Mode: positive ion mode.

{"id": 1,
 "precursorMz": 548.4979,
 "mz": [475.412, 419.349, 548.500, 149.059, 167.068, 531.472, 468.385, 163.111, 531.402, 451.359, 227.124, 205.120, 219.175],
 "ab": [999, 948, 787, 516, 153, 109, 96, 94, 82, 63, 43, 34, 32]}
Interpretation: Likely Irganox 1076, CCCCCCCCCCCCCCCCCCOC(=O)CCc1cc(C(C)(C)C)c(O)c(C(C)(C)C)c1 or a close isomer (C35H62O3, [M+NH4]+). Class: Fatty Acyls. Confidence 0.77. Retention 784 s.
Peak assignments: 548.500 C35H66NO3+ (precursor); 531.472 C35H63O3+; 475.412 C31H55O3+; 419.349 C27H47O3+; 163.111 C11H15O+; 149.059 C9H9O2+
Candidates for C35H62O3 [M+NH4]+, with the chance of each: 77% Irganox 1076, CCCCCCCCCCCCCCCCCCOC(=O)CCc1cc(C(C)(C)C)c(O)c(C(C)(C)C)c1; 3% octadecyl 3-(2,3-ditert-butyl-4-hydroxyphenyl)propanoate, CCCCCCCCCCCCCCCCCCOC(=O)CCc1ccc(O)c(C(C)(C)C)c1C(C)(C)C; 20% something else

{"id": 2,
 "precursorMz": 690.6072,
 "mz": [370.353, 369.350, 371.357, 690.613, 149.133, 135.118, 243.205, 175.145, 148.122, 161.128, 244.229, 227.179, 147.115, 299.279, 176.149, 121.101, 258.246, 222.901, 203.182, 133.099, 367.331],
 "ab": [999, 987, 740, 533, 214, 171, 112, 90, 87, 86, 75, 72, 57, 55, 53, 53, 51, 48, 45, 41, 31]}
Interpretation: Tentative composition C47H78NO2+. The selected precursor is its M+2 isotope peak. Retention 629 s.

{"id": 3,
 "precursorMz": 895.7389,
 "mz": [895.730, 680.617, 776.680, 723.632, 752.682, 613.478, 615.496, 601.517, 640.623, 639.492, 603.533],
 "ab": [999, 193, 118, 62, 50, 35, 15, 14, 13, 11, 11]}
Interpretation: Tentative composition C55H100NaO7+. Class: Glycerolipids. This ion alone may not settle the call. Confidence 0.85. Retention 564 s.
Peak assignments: 895.730 C55H100NaO7+ (precursor); 723.632 C48H83O4+; 639.492 C39H68NaO5+

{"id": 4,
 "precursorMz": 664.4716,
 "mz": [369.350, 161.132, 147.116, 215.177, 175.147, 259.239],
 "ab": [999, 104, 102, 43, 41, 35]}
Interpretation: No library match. No confident formula. Fragments with one fitting formula: 161.132 C12H17+, 147.116 C11H15+. Retention 647 s.

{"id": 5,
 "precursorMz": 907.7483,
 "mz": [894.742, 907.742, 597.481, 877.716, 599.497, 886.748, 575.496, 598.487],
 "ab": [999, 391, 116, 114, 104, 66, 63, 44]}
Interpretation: Tentative composition C57H99N2O6+. This ion alone may not settle the call. Confidence 0.71. Retention 587 s.
Peak assignments: 907.742 C57H99N2O6+ (precursor); 894.742 C56H98N2O6+•; 877.716 C56H95NO6+•; 599.497 C34H67N2O6+; 597.481 C34H65N2O6+; 575.496 C32H67N2O6+

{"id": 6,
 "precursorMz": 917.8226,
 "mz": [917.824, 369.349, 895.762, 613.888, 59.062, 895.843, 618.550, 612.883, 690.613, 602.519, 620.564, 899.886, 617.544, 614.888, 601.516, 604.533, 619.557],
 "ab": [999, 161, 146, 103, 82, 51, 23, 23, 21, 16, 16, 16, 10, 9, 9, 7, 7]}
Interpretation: Tentative composition C57H109N2O6+. This ion alone may not settle the call. Retention 640 s.

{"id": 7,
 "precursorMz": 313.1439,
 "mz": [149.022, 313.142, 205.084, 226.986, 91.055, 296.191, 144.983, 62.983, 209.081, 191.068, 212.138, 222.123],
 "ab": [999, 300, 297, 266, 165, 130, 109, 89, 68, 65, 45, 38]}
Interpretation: Likely Benzyl butyl phthalate, CCCCOC(=O)c1ccccc1C(=O)OCc1ccccc1 or a close isomer (C19H20O4, [M+H]+). Class: Benzene and substituted derivatives. Confidence 0.76. Retention 804 s.
Peak assignments: 313.142 C19H21O4+ (precursor); 209.081 C11H13O4+; 205.084 C12H13O3+; 149.022 C8H5O3+; 91.055 C7H7+
Candidates for C19H20O4 [M+H]+, with the chance of each: 42% Benzyl butyl phthalate, CCCCOC(=O)c1ccccc1C(=O)OCc1ccccc1; 58% something else

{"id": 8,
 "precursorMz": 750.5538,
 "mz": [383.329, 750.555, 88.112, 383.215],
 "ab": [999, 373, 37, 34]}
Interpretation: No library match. Candidate ion formulas, none certain: C43H76NO9+ 0.13. Retention 689 s.

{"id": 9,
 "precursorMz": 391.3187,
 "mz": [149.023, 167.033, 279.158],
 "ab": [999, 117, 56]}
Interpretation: Tentative composition C25H43O3+. The call may need more than this one scan. Retention 951 s.

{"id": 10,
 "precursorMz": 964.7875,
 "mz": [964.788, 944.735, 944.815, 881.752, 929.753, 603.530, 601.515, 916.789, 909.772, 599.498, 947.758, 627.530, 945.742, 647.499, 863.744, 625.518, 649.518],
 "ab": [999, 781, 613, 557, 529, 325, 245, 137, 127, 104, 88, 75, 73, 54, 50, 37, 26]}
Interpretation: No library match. No confident formula. Losses from the precursor: NH3 to 947.758, H2O + NH3 to 929.753, CH4S to 916.789. Retention 564 s.

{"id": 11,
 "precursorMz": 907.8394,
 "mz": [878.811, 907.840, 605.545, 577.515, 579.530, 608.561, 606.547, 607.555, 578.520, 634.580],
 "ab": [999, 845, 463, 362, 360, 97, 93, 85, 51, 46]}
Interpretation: Tentative composition C56H111N2O6+. Confidence 0.55. Retention 658 s.
Peak assignments: 907.840 C56H111N2O6+ (precursor); 878.811 C55H108NO6+; 608.561 C38H74NO4+; 579.530 C37H71O4+

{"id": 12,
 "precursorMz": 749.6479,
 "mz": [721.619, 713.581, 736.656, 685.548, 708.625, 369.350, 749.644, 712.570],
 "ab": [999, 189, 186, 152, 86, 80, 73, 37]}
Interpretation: Tentative composition C49H85N2O3+. This ion alone may not settle the call. Confidence 0.64. Retention 571 s.
Peak assignments: 749.644 C49H85N2O3+ (precursor); 721.619 C47H81N2O3+; 708.625 C47H82NO3+; 369.350 C27H45+

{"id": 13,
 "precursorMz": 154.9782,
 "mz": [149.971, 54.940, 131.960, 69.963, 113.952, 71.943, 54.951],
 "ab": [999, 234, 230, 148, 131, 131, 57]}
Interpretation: Likely inorganic or metal-containing ion. Confidence 0.80. Retention 1062 s.

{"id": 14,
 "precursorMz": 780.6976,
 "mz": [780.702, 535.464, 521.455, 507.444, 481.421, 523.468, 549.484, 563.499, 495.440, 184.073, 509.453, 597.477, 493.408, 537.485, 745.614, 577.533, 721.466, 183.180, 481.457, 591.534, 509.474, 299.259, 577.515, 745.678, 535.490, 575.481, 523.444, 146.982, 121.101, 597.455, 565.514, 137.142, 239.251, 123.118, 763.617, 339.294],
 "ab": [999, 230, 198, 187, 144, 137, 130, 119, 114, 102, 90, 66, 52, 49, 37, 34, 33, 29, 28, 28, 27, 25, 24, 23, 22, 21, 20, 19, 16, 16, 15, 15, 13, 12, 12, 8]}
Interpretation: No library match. No confident formula. Fragments with one fitting formula: 123.118 C9H15+, 121.101 C9H13+. Retention 601 s.

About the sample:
Sample origin: Homo sapiens
Study design: Human plasma lipidomics after dietary interventions: a saturated versus monounsaturated fat diet for 4 weeks, or overfeeding for 2 weeks. Runs are mostly individual plasma samples plus reference pooled samples.
Sample: material: plasma
Dataset: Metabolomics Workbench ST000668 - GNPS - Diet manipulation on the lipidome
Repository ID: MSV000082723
